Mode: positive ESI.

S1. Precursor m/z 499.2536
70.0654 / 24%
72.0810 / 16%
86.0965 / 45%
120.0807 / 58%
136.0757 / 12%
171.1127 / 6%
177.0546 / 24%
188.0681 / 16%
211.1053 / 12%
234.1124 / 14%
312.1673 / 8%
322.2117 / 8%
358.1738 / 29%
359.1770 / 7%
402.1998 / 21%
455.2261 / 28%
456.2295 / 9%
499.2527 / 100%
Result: Best ion formula, uncertain: C24H36N4NaO6+. A better scan would help confirm this. Retention 152 s.
Annotated peaks: 499.2527: C24H36N4NaO6+ (precursor) | 455.2261: C22H32N4NaO5+ loss of C2H4O | 402.1998: C19H29N3NaO5+ loss of C5H7NO | 358.1738: C17H25N3NaO4+ | 312.1673: C16H23N3NaO2+ | 234.1124: C13H16NO3+ | 211.1053: C8H16N2NaO3+ | 188.0681: C9H11NNaO2+ | 177.0546: C10H9O3+ | 171.1127: C8H15N2O2+ | 136.0757: C8H10NO+ | 86.0965: C5H12N+ | 72.0810: C4H10N+ | 70.0654: C4H8N+

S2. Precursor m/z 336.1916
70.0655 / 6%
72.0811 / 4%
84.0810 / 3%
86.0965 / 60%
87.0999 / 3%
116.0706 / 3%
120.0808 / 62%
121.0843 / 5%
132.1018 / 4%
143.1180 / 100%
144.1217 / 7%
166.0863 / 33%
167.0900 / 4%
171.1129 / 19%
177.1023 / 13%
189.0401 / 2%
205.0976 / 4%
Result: Tentatively Gly-Leu-Phe, CC(C)CC(NC(=O)CN)C(=O)NC(Cc1ccccc1)C(=O)O or a related isomer (C17H25N3O4, [M+H]+). Retention 149 s.
Possible structures for C17H25N3O4 [M+H]+ (probability): 29% Gly-Leu-Phe, CC(C)CC(NC(=O)CN)C(=O)NC(Cc1ccccc1)C(=O)O | 5% Gly-Phe-Leu, CC(C)CC(NC(=O)C(Cc1ccccc1)NC(=O)CN)C(=O)O | 5% Gly-Phe-Ile, CCC(C)C(NC(=O)C(Cc1ccccc1)NC(=O)CN)C(=O)O | 5% Gly-Ile-Phe, CCC(C)C(NC(=O)CN)C(=O)NC(Cc1ccccc1)C(=O)O | 56% other
Annotated peaks: 205.0976: C11H13N2O2+ | 177.1023: C10H13N2O+ | 171.1129: C8H15N2O2+ | 166.0863: C9H12NO2+ | 143.1180: C7H15N2O+ | 132.1018: C6H14NO2+ | 86.0965: C5H12N+ | 72.0811: C4H10N+ | 70.0655: C4H8N+

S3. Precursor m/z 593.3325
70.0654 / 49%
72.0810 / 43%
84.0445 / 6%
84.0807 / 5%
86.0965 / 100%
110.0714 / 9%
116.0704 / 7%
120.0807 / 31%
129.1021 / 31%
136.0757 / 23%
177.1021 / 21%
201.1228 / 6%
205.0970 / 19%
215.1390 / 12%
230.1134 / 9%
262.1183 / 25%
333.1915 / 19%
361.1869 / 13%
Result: Best ion formula, uncertain: C33H45N4O6+. This spectrum alone may not be enough to confirm it. Retention 153 s.
Possible structures for C33H44N4O6 [M+H]+ (probability): 10% CCC1=C(C)C(Cc2[nH]c(C=C3N=C(CC4NC(=O)C(C)C4CC)C(C)=C3CCC(=O)O)c(CCC(=O)O)c2C)NC1=O (in silico) | 90% other
Annotated peaks: 361.1869: C18H25N4O4+ | 333.1915: C17H25N4O3+ | 262.1183: C13H16N3O3+ | 230.1134: C9H16N3O4+ | 215.1390: C10H19N2O3+ | 205.0970: C11H13N2O2+ | 201.1228: C9H17N2O3+ | 177.1021: C10H13N2O+ | 136.0757: C8H10NO+ | 129.1021: C6H13N2O+ | 116.0704: C5H10NO2+ | 110.0714: C5H8N3+ | 86.0965: C5H12N+ | 84.0807: C5H10N+ | 84.0445: C4H6NO+ | 72.0810: C4H10N+ | 70.0654: C4H8N+

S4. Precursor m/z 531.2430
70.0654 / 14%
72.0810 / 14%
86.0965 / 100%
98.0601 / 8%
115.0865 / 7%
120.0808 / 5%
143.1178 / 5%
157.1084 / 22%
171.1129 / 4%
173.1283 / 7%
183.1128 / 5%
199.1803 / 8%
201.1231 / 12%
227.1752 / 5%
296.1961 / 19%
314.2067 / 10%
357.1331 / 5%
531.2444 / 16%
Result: Best ion formula, uncertain: C24H36N4NaO8+. This ion alone may not settle the call. Retention 154 s.
Annotated peaks: 531.2444: C24H36N4NaO8+ (precursor) | 357.1331: C20H21O6+ | 227.1752: C12H23N2O2+ | 201.1231: C9H17N2O3+ | 199.1803: C11H23N2O+ | 183.1128: C9H15N2O2+ | 173.1283: C8H17N2O2+ | 171.1129: C8H15N2O2+ | 157.1084: C6H13N4O+ | 143.1178: C7H15N2O+ | 115.0865: C5H11N2O+ | 98.0601: C5H8NO+ | 86.0965: C5H12N+ | 72.0810: C4H10N+ | 70.0654: C4H8N+

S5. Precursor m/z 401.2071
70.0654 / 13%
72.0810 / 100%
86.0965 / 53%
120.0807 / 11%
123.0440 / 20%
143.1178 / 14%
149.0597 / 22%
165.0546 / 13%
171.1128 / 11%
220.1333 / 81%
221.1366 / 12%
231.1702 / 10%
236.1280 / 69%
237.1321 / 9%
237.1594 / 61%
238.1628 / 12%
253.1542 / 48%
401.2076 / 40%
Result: Likely formula C22H28N2O5 ([M+H]+, ion C22H29N2O5+). Retention 156 s.
Possible structures for C22H28N2O5 [M+H]+ (probability): 22% O=C(CCc1ccc(O)cc1)NCCCCNC(=O)CCc1ccc(O)c(O)c1 (in silico) | 78% other
Annotated peaks: 401.2076: C22H29N2O5+ (precursor) | 253.1542: C13H21N2O3+ | 237.1594: C13H21N2O2+ | 236.1280: C13H18NO3+ | 231.1702: C11H23N2O3+ | 220.1333: C13H18NO2+ | 171.1128: C8H15N2O2+ | 165.0546: C9H9O3+ | 149.0597: C9H9O2+ | 143.1178: C7H15N2O+ | 123.0440: C7H7O2+ | 86.0965: C5H12N+ | 72.0810: C4H10N+ | 70.0654: C4H8N+

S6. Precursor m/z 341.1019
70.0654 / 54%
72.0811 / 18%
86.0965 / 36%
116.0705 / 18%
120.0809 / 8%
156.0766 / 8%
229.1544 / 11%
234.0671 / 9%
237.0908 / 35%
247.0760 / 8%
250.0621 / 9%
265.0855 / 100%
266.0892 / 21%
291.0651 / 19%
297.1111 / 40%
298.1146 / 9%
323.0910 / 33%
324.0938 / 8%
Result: Losses from the precursor: H2O to 323.0910, CO2 to 297.1111. Low-mass fragments fit 156.0766 C6H10N3O2+, 116.0705 C5H10NO2+, 86.0965 C5H12N+, 72.0811 C4H10N+, 70.0654 C4H8N+. Commonly read as 86.0965 (leucine or isoleucine immonium), 70.0654 (proline immonium), though other structures fit. Formula candidates: C12H17N6O4S+ 0.28. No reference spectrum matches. Retention 153 s.

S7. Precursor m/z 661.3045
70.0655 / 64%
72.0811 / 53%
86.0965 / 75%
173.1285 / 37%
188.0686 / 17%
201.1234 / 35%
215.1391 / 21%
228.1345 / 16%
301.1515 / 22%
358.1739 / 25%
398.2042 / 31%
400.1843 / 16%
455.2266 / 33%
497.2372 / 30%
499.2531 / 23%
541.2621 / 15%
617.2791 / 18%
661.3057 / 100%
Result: Likely formula C30H46N4O11 ([M+Na]+, ion C30H46N4NaO11+). Retention 146 s.
Possible structures for C30H46N4O11 [M+Na]+ (probability): 9% CC(C)CC(NC(=O)C(NCC(=O)C(O)C(O)C(O)CO)C(C)O)C(=O)NC(Cc1ccccc1)C(=O)N1CCCC1C(=O)O (in silico) | 7% CC(C)CC(NC(=O)C1CCCN1C(=O)C(NCC(=O)C(O)C(O)C(O)CO)C(C)O)C(=O)NC(Cc1ccccc1)C(=O)O (in silico) | 84% other
Annotated peaks: 661.3057: C30H46N4NaO11+ (precursor) | 499.2531: C24H36N4NaO6+ | 358.1739: C17H25N3NaO4+ | 215.1391: C10H19N2O3+ | 201.1234: C9H17N2O3+ | 188.0686: C9H11NNaO2+ | 173.1285: C8H17N2O2+ | 86.0965: C5H12N+ | 72.0811: C4H10N+ | 70.0655: C4H8N+

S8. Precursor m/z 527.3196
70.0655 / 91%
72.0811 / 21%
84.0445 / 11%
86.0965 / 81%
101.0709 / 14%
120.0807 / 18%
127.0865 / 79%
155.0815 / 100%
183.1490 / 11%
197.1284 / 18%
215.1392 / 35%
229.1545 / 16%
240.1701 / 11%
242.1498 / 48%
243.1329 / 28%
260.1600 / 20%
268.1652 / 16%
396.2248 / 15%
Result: Likely formula C24H42N6O7 ([M+H]+, ion C24H43N6O7+). Retention 148 s.
Annotated peaks: 396.2248: C18H30N5O5+ | 268.1652: C13H22N3O3+ | 260.1600: C11H22N3O4+ | 243.1329: C11H19N2O4+ | 242.1498: C11H20N3O3+ | 240.1701: C12H22N3O2+ | 229.1545: C11H21N2O3+ | 215.1392: C10H19N2O3+ | 197.1284: C10H17N2O2+ | 183.1490: C10H19N2O+ | 155.0815: C7H11N2O2+ | 127.0865: C6H11N2O+ | 101.0709: C4H9N2O+ | 86.0965: C5H12N+ | 84.0445: C4H6NO+ | 72.0811: C4H10N+ | 70.0655: C4H8N+

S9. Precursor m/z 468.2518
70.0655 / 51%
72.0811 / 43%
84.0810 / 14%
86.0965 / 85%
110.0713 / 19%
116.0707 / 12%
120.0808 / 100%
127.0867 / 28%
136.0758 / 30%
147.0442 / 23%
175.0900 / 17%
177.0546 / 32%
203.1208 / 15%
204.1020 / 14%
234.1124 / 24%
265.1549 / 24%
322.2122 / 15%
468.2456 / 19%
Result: Best ion formula, uncertain: C26H34N3O5+. Retention 151 s.
Annotated peaks: 468.2456: C26H34N3O5+ (precursor) | 322.2122: C17H28N3O3+ | 265.1549: C14H21N2O3+ | 234.1124: C13H16NO3+ | 204.1020: C12H14NO2+ | 177.0546: C10H9O3+ | 147.0442: C9H7O2+ | 136.0758: C8H10NO+ | 127.0867: C6H11N2O+ | 116.0707: C5H10NO2+ | 110.0713: C5H8N3+ | 86.0965: C5H12N+ | 84.0810: C5H10N+ | 72.0811: C4H10N+ | 70.0655: C4H8N+

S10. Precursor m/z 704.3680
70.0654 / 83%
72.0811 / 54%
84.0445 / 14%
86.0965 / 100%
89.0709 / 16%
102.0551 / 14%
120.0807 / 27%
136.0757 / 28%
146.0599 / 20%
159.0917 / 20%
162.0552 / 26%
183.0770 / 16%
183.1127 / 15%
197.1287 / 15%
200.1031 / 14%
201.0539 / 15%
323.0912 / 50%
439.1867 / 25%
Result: Low-mass fragments fit 159.0917 C10H11N2+, 136.0757 C8H10NO+, 102.0551 C4H8NO2+, 89.0709 C3H9N2O+, 86.0965 C5H12N+, 84.0445 C4H6NO+, 72.0811 C4H10N+, 70.0654 C4H8N+. Commonly read as 159.0917 (tryptophan immonium), 136.0757 (tyrosine immonium), 86.0965 (leucine or isoleucine immonium), though other structures fit. No confident formula. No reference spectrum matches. Retention 154 s.

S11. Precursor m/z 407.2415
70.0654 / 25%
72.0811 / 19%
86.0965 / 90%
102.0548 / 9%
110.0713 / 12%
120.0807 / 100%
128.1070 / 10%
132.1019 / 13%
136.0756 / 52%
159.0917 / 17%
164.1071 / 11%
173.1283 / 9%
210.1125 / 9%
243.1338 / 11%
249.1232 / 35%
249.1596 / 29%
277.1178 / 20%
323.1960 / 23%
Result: Low-mass fragments fit 159.0917 C10H11N2+, 102.0548 C4H8NO2+, 86.0965 C5H12N+, 72.0811 C4H10N+, 70.0654 C4H8N+. Commonly read as 159.0917 (tryptophan immonium), 86.0965 (leucine or isoleucine immonium), 70.0654 (proline immonium), though other structures fit. No confident formula. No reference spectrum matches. Retention 155 s.

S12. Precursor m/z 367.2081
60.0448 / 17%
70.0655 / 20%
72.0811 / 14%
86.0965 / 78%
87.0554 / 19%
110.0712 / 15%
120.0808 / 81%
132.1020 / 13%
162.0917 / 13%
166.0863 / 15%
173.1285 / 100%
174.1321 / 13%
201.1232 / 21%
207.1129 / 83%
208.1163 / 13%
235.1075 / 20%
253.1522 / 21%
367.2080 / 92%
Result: Low-mass fragments fit 132.1020 C6H14NO2+, 87.0554 C3H7N2O+, 86.0965 C5H12N+, 72.0811 C4H10N+, 70.0655 C4H8N+, 60.0448 C2H6NO+. Commonly read as 86.0965 (leucine or isoleucine immonium), 70.0655 (proline immonium), though other structures fit. No confident formula. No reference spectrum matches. Retention 147 s.

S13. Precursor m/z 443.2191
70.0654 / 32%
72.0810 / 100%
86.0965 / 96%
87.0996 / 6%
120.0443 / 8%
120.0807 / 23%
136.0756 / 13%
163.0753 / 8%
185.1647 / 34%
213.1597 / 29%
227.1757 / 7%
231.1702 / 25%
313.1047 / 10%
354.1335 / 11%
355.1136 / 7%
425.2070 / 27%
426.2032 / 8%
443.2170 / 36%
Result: Best ion formula, uncertain: C24H31N2O6+. Retention 157 s.
Annotated peaks: 443.2170: C24H31N2O6+ (precursor) | 425.2070: C24H29N2O5+ loss of H2O | 354.1335: C20H20NO5+ loss of C4H11NO | 231.1702: C11H23N2O3+ | 227.1757: C12H23N2O2+ | 213.1597: C11H21N2O2+ | 185.1647: C10H21N2O+ | 163.0753: C10H11O2+ | 136.0756: C8H10NO+ | 120.0443: C7H6NO+ | 86.0965: C5H12N+ | 72.0810: C4H10N+ | 70.0654: C4H8N+

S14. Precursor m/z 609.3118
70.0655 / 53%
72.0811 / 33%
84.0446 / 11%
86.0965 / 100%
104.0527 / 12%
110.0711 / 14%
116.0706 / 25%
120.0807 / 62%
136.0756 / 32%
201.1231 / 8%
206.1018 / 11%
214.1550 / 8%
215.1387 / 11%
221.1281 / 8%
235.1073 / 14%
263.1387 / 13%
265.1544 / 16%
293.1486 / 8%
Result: Best ion formula, uncertain: C29H45N4O10+. A better scan would help confirm this. Retention 154 s.
Annotated peaks: 293.1486: C15H21N2O4+ | 265.1544: C14H21N2O3+ | 263.1387: C14H19N2O3+ | 235.1073: C12H15N2O3+ | 221.1281: C12H17N2O2+ | 215.1387: C10H19N2O3+ | 214.1550: C10H20N3O2+ | 206.1018: C8H16NO5+ | 201.1231: C9H17N2O3+ | 136.0756: C8H10NO+ | 116.0706: C5H10NO2+ | 110.0711: C5H8N3+ | 86.0965: C5H12N+ | 84.0446: C4H6NO+ | 72.0811: C4H10N+ | 70.0655: C4H8N+

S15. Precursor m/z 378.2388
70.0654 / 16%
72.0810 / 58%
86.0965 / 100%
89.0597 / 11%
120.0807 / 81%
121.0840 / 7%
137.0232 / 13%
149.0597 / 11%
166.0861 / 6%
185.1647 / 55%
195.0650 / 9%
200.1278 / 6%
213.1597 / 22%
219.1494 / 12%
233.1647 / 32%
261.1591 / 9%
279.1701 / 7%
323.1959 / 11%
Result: Tentatively Val-Ile-Phe, CCC(C)C(NC(=O)C(N)C(C)C)C(=O)NC(Cc1ccccc1)C(=O)O or a related isomer (C20H31N3O4, [M+H]+). Retention 156 s.
Possible structures for C20H31N3O4 [M+H]+ (probability): 19% Val-Leu-Phe, CC(C)CC(NC(=O)C(N)C(C)C)C(=O)NC(Cc1ccccc1)C(=O)O | 8% Val-Ile-Phe, CCC(C)C(NC(=O)C(N)C(C)C)C(=O)NC(Cc1ccccc1)C(=O)O | 73% other
Annotated peaks: 323.1959: C17H27N2O4+ loss of C3H5N | 279.1701: C15H23N2O3+ loss of C5H9NO | 261.1591: C15H21N2O2+ | 233.1647: C14H21N2O+ | 219.1494: C13H19N2O+ | 213.1597: C11H21N2O2+ | 200.1278: C10H18NO3+ | 195.0650: C10H11O4+ | 185.1647: C10H21N2O+ | 166.0861: C9H12NO2+ | 149.0597: C9H9O2+ | 137.0232: C7H5O3+ | 86.0965: C5H12N+ | 72.0810: C4H10N+ | 70.0654: C4H8N+

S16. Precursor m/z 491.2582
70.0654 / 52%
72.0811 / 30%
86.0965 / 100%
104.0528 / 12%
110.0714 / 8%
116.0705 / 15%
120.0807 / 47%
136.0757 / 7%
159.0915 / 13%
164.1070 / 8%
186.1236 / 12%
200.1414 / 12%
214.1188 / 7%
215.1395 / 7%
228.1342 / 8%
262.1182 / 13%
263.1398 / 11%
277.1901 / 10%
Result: Low-mass fragments fit 159.0915 C10H11N2+, 116.0705 C5H10NO2+, 86.0965 C5H12N+, 72.0811 C4H10N+, 70.0654 C4H8N+. Commonly read as 86.0965 (leucine or isoleucine immonium), 70.0654 (proline immonium), though other structures fit. No confident formula. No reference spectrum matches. Retention 155 s.

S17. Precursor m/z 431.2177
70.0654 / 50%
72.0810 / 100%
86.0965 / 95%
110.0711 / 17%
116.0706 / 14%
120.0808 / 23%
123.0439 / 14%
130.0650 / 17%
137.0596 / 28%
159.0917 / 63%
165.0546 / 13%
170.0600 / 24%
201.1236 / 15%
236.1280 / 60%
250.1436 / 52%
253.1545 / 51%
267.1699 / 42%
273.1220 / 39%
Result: Likely formula C23H30N2O6 ([M+H]+, ion C23H31N2O6+). Retention 155 s.
Possible structures for C23H30N2O6 [M+H]+ (probability): 15% COc1cc(CCC(=O)NCCCCNC(=O)CCc2ccc(O)c(O)c2)ccc1O (in silico) | 3% COc1ccc(CCC(=O)NCCCCNC(=O)CCc2ccc(O)c(O)c2)cc1O (in silico) | 82% other
Annotated peaks: 273.1220: C15H17N2O3+ | 267.1699: C14H23N2O3+ | 253.1545: C13H21N2O3+ | 250.1436: C14H20NO3+ | 236.1280: C13H18NO3+ | 201.1236: C9H17N2O3+ | 170.0600: C11H8NO+ | 165.0546: C9H9O3+ | 159.0917: C10H11N2+ | 137.0596: C8H9O2+ | 130.0650: C9H8N+ | 123.0439: C7H7O2+ | 116.0706: C5H10NO2+ | 86.0965: C5H12N+ | 72.0810: C4H10N+ | 70.0654: C4H8N+

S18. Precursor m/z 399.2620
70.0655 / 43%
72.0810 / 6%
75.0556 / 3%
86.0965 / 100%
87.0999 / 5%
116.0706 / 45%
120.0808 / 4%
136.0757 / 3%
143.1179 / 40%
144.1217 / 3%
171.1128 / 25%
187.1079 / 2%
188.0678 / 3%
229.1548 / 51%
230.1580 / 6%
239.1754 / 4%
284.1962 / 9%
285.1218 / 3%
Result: Tentatively Ile-Gly-Leu-Pro, CCC(C)C(N)C(=O)NCC(=O)NC(CC(C)C)C(=O)N1CCCC1C(=O)O or a related isomer (C19H34N4O5, [M+H]+). Retention 149 s.
Annotated peaks: 284.1962: C14H26N3O3+ | 239.1754: C13H23N2O2+ | 229.1548: C11H21N2O3+ | 171.1128: C8H15N2O2+ | 143.1179: C7H15N2O+ | 116.0706: C5H10NO2+ | 86.0965: C5H12N+ | 72.0810: C4H10N+ | 70.0655: C4H8N+

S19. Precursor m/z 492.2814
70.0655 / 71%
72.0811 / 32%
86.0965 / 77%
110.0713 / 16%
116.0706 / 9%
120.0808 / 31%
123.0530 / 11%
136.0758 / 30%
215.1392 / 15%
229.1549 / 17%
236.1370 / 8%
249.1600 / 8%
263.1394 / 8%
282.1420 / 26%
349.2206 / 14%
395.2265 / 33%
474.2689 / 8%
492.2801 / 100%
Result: Likely formula C22H39N5O6 ([M+Na]+, ion C22H39N5NaO6+). This ion alone may not settle the call. Retention 147 s.
Annotated peaks: 492.2801: C22H39N5NaO6+ (precursor) | 474.2689: C22H37N5NaO5+ loss of H2O | 349.2206: C16H30N4NaO3+ | 236.1370: C10H19N3NaO2+ | 215.1392: C10H19N2O3+ | 136.0758: C8H10NO+ | 123.0530: C4H8N2NaO+ | 116.0706: C5H10NO2+ | 110.0713: C5H8N3+ | 86.0965: C5H12N+ | 72.0811: C4H10N+ | 70.0655: C4H8N+

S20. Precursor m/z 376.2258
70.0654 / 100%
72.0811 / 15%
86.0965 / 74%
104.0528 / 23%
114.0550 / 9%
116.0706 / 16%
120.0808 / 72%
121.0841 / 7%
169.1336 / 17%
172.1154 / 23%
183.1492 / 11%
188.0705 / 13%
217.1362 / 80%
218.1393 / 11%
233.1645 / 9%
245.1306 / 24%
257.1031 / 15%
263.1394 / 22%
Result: Likely formula C20H29N3O4 ([M+H]+, ion C20H30N3O4+). Retention 148 s.
Annotated peaks: 263.1394: C14H19N2O3+ | 257.1031: C15H15NO3+• | 233.1645: C14H21N2O+ | 188.0705: C11H10NO2+ | 183.1492: C10H19N2O+ | 169.1336: C9H17N2O+ | 116.0706: C5H10NO2+ | 114.0550: C5H8NO2+ | 86.0965: C5H12N+ | 72.0811: C4H10N+ | 70.0654: C4H8N+

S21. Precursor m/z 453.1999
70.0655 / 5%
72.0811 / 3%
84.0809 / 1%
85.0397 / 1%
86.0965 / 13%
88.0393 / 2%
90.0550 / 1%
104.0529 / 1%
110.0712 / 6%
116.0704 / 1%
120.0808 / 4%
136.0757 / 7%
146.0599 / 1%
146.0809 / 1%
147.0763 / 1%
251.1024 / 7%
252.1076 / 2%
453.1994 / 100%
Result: Likely formula C23H30N2O6 ([M+Na]+, ion C23H30N2NaO6+). This ion alone may not settle the call. Retention 152 s.
Annotated peaks: 453.1994: C23H30N2NaO6+ (precursor) | 251.1024: C12H15N2O4+ | 147.0763: C5H11N2O3+ | 146.0809: C6H12NO3+ | 146.0599: C9H8NO+ | 136.0757: C8H10NO+ | 116.0704: C5H10NO2+ | 90.0550: C3H8NO2+ | 88.0393: C3H6NO2+ | 86.0965: C5H12N+ | 85.0397: C3H5N2O+ | 84.0809: C5H10N+ | 72.0811: C4H10N+ | 70.0655: C4H8N+

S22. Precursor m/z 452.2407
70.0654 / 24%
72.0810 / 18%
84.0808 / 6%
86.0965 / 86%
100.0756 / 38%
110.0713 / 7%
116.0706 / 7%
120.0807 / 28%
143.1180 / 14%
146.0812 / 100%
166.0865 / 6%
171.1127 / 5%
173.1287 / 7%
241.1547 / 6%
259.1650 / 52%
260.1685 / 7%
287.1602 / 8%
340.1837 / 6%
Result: Likely formula C22H33N3O7 ([M+H]+, ion C22H34N3O7+). Retention 149 s.
Annotated peaks: 287.1602: C13H23N2O5+ | 259.1650: C12H23N2O4+ | 241.1547: C12H21N2O3+ | 173.1287: C8H17N2O2+ | 171.1127: C8H15N2O2+ | 166.0865: C9H12NO2+ | 146.0812: C6H12NO3+ | 143.1180: C7H15N2O+ | 116.0706: C5H10NO2+ | 110.0713: C5H8N3+ | 100.0756: C5H10NO+ | 86.0965: C5H12N+ | 84.0808: C5H10N+ | 72.0810: C4H10N+ | 70.0654: C4H8N+

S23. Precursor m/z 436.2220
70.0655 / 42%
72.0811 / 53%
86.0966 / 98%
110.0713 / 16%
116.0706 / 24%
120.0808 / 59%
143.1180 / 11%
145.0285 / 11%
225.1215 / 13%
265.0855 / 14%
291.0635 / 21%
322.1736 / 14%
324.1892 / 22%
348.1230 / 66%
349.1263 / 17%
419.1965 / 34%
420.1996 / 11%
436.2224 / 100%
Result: Likely formula C25H29N3O4 ([M+H]+, ion C25H30N3O4+). Retention 149 s.
Possible structures for C25H29N3O4 [M+H]+ (probability): 22% Cadabicine, O=C1C=Cc2ccc(O)c(c2)Oc2ccc(cc2)C=CC(=O)NCCCNCCCCN1 | 6% O=C1C=Cc2ccc(cc2)Oc2cc(ccc2O)C=CC(=O)NCCCNCCCCN1 (in silico) | 72% other
Annotated peaks: 436.2224: C25H30N3O4+ (precursor) | 419.1965: C25H27N2O4+ loss of NH3 | 348.1230: C21H18NO4+ loss of C4H12N2 | 265.0855: C17H13O3+ | 145.0285: C9H5O2+ | 143.1180: C7H15N2O+ | 116.0706: C5H10NO2+ | 110.0713: C5H8N3+ | 86.0966: C5H12N+ | 72.0811: C4H10N+ | 70.0655: C4H8N+

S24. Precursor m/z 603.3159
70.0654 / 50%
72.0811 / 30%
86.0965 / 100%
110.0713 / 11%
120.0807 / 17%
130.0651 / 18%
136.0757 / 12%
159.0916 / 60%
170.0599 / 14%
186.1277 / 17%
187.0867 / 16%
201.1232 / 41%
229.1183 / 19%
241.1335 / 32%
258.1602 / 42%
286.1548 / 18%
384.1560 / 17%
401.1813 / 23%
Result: Likely formula C29H42N6O8 ([M+H]+, ion C29H43N6O8+). Retention 153 s.
Annotated peaks: 401.1813: C20H25N4O5+ | 384.1560: C20H22N3O5+ | 286.1548: C16H20N3O2+ | 258.1602: C15H20N3O+ | 241.1335: C15H17N2O+ | 201.1232: C9H17N2O3+ | 187.0867: C11H11N2O+ | 186.1277: C13H16N+ | 170.0599: C11H8NO+ | 159.0916: C10H11N2+ | 136.0757: C8H10NO+ | 130.0651: C9H8N+ | 110.0713: C5H8N3+ | 86.0965: C5H12N+ | 72.0811: C4H10N+ | 70.0654: C4H8N+

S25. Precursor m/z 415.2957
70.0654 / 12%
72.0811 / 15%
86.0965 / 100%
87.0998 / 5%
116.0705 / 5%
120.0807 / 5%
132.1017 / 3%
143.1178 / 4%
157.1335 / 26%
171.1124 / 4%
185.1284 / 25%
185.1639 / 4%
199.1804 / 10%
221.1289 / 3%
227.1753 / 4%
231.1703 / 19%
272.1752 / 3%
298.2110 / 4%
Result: Formula candidates: C25H39N2O3+ 0.65. If right, neutral C25H38N2O3, [M+H]+. Under C25H39N2O3+: main product ions: 231.1703 C11H23N2O3+, 227.1753 C12H23N2O2+, 199.1804 C11H23N2O+, 185.1284 C9H17N2O2+, 157.1335 C8H17N2O+, 143.1178 C7H15N2O+, 116.0705 C5H10NO2+, 86.0965 C5H12N+, 72.0811 C4H10N+, 70.0654 C4H8N+. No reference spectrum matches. Retention 153 s.

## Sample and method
Source: Mus musculus
MS platform: Q Exactive
Material: feces
Method: C18 UHPLC, Q Exactive, positive mode
Strain: C57BL/6N
Study: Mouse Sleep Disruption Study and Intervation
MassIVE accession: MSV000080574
